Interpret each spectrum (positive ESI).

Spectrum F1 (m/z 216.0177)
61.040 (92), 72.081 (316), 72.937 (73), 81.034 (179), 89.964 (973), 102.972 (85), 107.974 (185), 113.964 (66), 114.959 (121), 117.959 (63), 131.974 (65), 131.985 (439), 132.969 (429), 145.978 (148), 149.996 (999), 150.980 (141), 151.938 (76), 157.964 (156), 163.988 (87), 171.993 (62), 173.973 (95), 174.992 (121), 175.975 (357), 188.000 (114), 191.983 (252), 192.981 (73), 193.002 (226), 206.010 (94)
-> Reads as inorganic or metal-containing ion. This scan alone may not settle the call. It comes off at 12.5 min.

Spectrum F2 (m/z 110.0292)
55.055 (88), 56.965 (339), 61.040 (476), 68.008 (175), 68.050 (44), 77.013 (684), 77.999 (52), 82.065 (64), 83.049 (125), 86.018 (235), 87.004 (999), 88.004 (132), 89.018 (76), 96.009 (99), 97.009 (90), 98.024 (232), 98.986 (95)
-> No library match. No formula scored well. It comes off at 12.5 min.

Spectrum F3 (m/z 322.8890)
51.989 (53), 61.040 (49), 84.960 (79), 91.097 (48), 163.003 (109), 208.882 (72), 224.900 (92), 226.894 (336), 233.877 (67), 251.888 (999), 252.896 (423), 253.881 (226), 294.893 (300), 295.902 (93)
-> Reads as inorganic or metal-containing ion. It comes off at 12.5 min.

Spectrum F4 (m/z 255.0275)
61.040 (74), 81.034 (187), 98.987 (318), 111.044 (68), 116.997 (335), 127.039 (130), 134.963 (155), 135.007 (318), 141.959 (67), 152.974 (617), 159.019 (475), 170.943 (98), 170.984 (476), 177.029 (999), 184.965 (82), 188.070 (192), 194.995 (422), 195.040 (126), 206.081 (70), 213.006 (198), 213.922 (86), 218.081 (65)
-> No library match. Formula candidates: C9H8ClN4O3+ (score 0.19, explains 76%). By mass alone: 127.039 C6H7O3+, 111.044 C6H7O2+, 81.034 C5H5O+. It comes off at 12.5 min.

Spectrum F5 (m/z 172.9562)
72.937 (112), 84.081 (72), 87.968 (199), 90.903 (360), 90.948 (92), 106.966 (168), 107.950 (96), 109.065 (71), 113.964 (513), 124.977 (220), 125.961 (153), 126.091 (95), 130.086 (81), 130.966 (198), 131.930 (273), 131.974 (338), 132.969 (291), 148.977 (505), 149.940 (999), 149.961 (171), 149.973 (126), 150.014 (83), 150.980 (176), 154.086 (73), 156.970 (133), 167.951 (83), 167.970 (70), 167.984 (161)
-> Reads as inorganic or metal-containing ion. It comes off at 12.5 min.

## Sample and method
Species: Homo sapiens
Mass spectrometer: Q Exactive
Preparation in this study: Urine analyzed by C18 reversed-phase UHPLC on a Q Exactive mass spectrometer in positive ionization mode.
Method: C18 RP-UHPLC positive mode, Q Exactive
Material: urine
Clinical group: healthy
Data set: SEED Grants - - Urine
